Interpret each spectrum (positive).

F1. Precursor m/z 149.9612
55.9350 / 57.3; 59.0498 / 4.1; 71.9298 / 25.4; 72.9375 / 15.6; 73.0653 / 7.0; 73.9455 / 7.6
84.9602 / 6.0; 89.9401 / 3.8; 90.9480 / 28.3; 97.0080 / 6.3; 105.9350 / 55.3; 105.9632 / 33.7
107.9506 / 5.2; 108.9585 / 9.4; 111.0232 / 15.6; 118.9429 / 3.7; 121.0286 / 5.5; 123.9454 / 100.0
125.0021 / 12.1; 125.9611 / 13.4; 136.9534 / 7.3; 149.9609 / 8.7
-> Likely inorganic or metal-containing ion. It comes off at 263 s.

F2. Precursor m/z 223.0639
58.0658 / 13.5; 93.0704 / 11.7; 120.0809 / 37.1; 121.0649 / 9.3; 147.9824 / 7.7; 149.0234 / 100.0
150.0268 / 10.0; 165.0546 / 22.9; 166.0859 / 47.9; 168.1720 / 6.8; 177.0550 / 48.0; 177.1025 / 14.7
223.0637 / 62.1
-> Small ions: 121.0649 C8H9O+, 120.0809 C8H10N+, 93.0704 C7H9+, 58.0658 C3H8N+. Often a marker: 120.0809 (phenylalanine immonium); isomers are possible. It comes off at 263 s.

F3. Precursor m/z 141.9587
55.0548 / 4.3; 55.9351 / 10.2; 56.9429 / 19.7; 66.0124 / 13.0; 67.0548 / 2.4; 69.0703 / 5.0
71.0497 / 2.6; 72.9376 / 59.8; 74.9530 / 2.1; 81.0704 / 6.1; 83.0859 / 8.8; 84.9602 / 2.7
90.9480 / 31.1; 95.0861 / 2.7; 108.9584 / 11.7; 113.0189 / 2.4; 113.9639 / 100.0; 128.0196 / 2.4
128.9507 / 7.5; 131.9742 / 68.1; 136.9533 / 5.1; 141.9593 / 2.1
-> Likely inorganic or metal-containing ion. It comes off at 264 s.

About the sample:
Species: Pavona decussata
Mass spectrometer: ThermoTM Q-ExactiveTM mass spectrometer
Preparation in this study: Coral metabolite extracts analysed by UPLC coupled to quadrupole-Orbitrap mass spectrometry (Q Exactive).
Material: coral
Project: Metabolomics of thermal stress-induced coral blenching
